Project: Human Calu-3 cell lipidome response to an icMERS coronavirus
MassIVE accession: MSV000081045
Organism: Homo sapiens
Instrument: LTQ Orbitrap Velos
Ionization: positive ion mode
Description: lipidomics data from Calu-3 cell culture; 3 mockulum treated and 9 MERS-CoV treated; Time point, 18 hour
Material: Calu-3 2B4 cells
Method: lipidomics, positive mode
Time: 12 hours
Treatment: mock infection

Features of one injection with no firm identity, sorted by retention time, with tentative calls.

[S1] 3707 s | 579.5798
strong (>30%): 310.3100 [C20H40NO+] 296.2945 [C19H38NO+]
medium (5-30%): 309.3263 [C20H41N2+] 295.3107 [C19H39N2+] 324.3256 [C21H42NO+] 282.2788 [C18H36NO+] 327.3366 [C20H43N2O+] 313.3209 [C19H41N2O+]
Interpretation: [M+H]+ of C37H74N2O2; probably N-[2-(heptadecanoylamino)ethyl]octadecanamide, CCCCCCCCCCCCCCCCCC(=O)NCCNC(=O)CCCCCCCCCCCCCCCC or a near isomer. Likely class: Fatty Acyls.
Possible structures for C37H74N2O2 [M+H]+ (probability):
  N-[2-(heptadecanoylamino)ethyl]octadecanamide, CCCCCCCCCCCCCCCCCC(=O)NCCNC(=O)CCCCCCCCCCCCCCCC: 74%
  something else: 26%

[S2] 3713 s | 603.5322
strong (>30%): 95.0851 [C7H11+] 121.1009 [C9H13+] 109.1008 [C8H13+] 135.1166 [C10H15+] 97.1007 [C7H13+] 236.2369 93.0694 [C7H9+]
medium (5-30%): 107.0851 [C8H11+] 149.1322 [C11H17+] 123.1165 [C9H15+] 111.1165 [C8H15+] 237.2404 265.2532 [C18H33O+] 264.2681 247.2414 [C18H31+] 163.1479 [C12H19+] 137.1321 [C10H17+] 151.1478 [C11H19+] 97.0643 [C6H9O+] 165.1636 [C12H21+] 111.0802 [C7H11O+] 139.1117 [C9H15O+] 254.2476 177.1632 [C13H21+] 287.2364 [C20H31O+] 153.1273 [C10H17O+]
weak (<5%): 133.1009 [C10H13+] 224.2367
Interpretation: Likely formula C39H72O5 ([M+H-H2O]+, ion C39H71O4+). Likely class: Glycerolipids.

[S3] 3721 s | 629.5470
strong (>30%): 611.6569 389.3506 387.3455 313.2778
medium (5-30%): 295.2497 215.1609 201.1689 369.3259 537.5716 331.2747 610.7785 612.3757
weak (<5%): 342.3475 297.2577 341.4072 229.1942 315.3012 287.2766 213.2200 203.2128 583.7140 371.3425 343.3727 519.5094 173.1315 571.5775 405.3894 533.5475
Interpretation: Ion formula C41H73O4+; adduct and structure open. A better scan would help confirm this. Much of the strong signal is not assigned to this ion.

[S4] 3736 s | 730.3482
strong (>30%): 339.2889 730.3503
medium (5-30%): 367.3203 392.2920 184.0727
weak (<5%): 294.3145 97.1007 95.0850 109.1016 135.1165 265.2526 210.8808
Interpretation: Formula candidates: C49H48NO5+ (score 0.12, explains 77%).

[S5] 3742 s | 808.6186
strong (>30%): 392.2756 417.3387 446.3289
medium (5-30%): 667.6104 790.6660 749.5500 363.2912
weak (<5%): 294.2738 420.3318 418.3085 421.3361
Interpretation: Ion formula C47H87NO7P+; adduct and structure open. A better scan would help confirm this.

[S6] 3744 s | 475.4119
strong (>30%): 376.3926 109.1010 [C8H13+] 149.0227 377.3964 123.1166 [C9H15+] 95.0852 [C7H11+] 137.1323 [C10H17+] 97.1010 [C7H13+] 121.1014 [C9H13+] 163.1479 [C12H19+] 363.1688 107.0856 [C8H11+] 135.1162 [C10H15+] 149.1331 [C11H17+]
medium (5-30%): 307.1125 125.0967 [C8H13O+] 148.9882 111.1165 [C8H15+] 100.1112 151.1498 135.9669 407.3553 109.9343 176.0280 160.9478
Interpretation: Ion formula probably C31H55O3+. A better scan would help confirm this.

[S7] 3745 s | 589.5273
strong (>30%): 109.1011 [C8H13+] 95.0850 [C7H11+] 307.2979 [C21H39O+] 121.1012 [C9H13+] 97.1010 [C7H13+] 123.1167 [C9H15+] 336.2859 135.1163 [C10H15+] 571.5992 324.3658 289.2530 [C20H33O+] 306.2781 [C20H36NO+] 571.5440 278.2466 [C18H32NO+] 296.3325 579.7380 137.0961 [C9H13O+] 181.2252 574.4708
medium (5-30%): 156.8161 201.7651 93.8849 277.0767 147.1941 158.1124 148.1931
Interpretation: Ion formula probably C37H69N2O3+.

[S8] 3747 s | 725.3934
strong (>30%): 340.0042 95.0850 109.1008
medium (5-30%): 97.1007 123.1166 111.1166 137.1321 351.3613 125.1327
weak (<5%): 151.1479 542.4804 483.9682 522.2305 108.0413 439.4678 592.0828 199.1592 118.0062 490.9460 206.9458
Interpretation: Low-mass fragments fit 137.1321 C10H17+, 125.1327 C9H17+, 123.1166 C9H15+, 111.1166 C8H15+, 109.1008 C8H13+, 97.1007 C7H13+, 95.0850 C7H11+.

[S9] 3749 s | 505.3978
strong (>30%): 109.1007 [C8H13+] 95.0852 [C7H11+] 123.1166 [C9H15+] 455.4604 97.1006 [C7H13+] 111.1166 [C8H15+] 163.1480 [C12H19+] 135.1164 [C10H15+] 137.1325 [C10H17+]
medium (5-30%): 149.1319 [C11H17+] 121.1010 [C9H13+] 165.1634 [C12H21+] 151.1481 [C11H19+] 133.1017 [C10H13+] 445.2747 446.2657 125.1316 [C9H17+] 478.1241 251.2206 195.1552 93.0697 [C7H9+] 107.8939 223.7919 246.8272 295.2633 [C19H35O2+] 413.6651 490.4181 207.9714
Interpretation: Ion formula probably C30H53N2O4+. A better scan would help confirm this.

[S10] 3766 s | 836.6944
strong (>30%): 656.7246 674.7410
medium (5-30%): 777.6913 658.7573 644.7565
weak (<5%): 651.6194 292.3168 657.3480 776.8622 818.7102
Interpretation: Ion formula C50H94NO8+; adduct and structure open. A better scan would help confirm this.

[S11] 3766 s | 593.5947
strong (>30%): 310.3101 [C20H40NO+] 327.3368 [C20H43N2O+]
medium (5-30%): 309.3267 [C20H41N2+]
weak (<5%): 311.3135 593.5981 [C38H77N2O2+ (precursor)]
Interpretation: [M+H]+ of C38H76N2O2; probably CCCCCCCCCCCCCCCCCC(=O)NCCNC(=O)CCCCCCCCCCCCCCCCC or a near isomer. Likely class: Fatty Acyls.
Possible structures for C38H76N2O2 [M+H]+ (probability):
  CCCCCCCCCCCCCCCCCC(=O)NCCNC(=O)CCCCCCCCCCCCCCCCC: 75%
  something else: 25%

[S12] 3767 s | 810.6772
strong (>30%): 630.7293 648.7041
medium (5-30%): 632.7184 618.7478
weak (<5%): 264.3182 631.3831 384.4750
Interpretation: Ion formula C48H92NO8+; adduct and structure open. A better scan would help confirm this. Much of the strong signal is not assigned to this ion.

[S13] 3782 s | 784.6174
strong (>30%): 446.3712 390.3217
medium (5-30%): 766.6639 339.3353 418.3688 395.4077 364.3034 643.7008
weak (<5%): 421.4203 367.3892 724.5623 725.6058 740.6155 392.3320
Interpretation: Ion formula probably C45H87NO7P+.

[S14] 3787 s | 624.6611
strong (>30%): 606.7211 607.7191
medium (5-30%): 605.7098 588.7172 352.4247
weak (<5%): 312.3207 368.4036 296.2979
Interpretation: Ion formula C41H86NO2+; adduct and structure open. A better scan would help confirm this.

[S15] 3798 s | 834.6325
strong (>30%): 474.3936 [C30H52NO3+]
medium (5-30%): 361.2823 816.6594 693.6518 [C48H85O2+]
weak (<5%): 183.9975 747.5204
Interpretation: Ion formula C49H89NO7P+; adduct and structure open. Likely class: Glycerophospholipids. A better scan would help confirm this.

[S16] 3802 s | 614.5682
strong (>30%): 264.2678 [C18H34N+] 292.2991 [C20H38N+]
medium (5-30%): 313.2729 [C19H37O3+] 551.5966 341.3045 [C21H41O3+] 293.0120 315.0760 573.4725 544.8865 264.1241 612.7386 295.0230 207.0351 380.7718 370.3877 369.7903 171.2218
Interpretation: Ion formula probably C37H76NO5+.

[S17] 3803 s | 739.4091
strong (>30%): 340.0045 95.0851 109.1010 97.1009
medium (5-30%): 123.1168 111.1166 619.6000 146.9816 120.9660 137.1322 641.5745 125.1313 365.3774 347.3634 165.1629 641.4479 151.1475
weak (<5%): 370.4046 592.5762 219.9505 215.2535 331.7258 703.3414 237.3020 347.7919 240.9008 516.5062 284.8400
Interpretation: Low-mass fragments fit 165.1629 C12H21+, 151.1475 C11H19+, 137.1322 C10H17+, 123.1168 C9H15+, 111.1166 C8H15+, 109.1010 C8H13+, 97.1009 C7H13+, 95.0851 C7H11+.

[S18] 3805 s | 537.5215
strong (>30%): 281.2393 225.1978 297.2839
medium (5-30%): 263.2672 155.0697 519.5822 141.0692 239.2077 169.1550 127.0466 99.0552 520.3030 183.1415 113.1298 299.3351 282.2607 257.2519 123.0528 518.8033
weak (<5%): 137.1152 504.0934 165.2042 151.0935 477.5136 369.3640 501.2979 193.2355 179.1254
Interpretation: Ion formula probably C35H69O3+. Another ion of the same compound would help confirm this. Much of the strong signal is not assigned to this ion.

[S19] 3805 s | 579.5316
strong (>30%): 95.0852 [C7H11+] 109.1010 [C8H13+] 579.5336 [C37H71O4+ (precursor)] 123.1167 [C9H15+] 97.1009 [C7H13+]
medium (5-30%): 111.1166 [C8H15+] 137.1325 [C10H17+] 239.2368 [C16H31O+] 151.1481 [C11H19+] 267.2681 [C18H35O+] 96.0885
weak (<5%): 125.1324 [C9H17+] 110.1044 165.1637 221.2258 249.2580 93.0695 99.0803
Interpretation: Ion formula probably C37H71O4+.
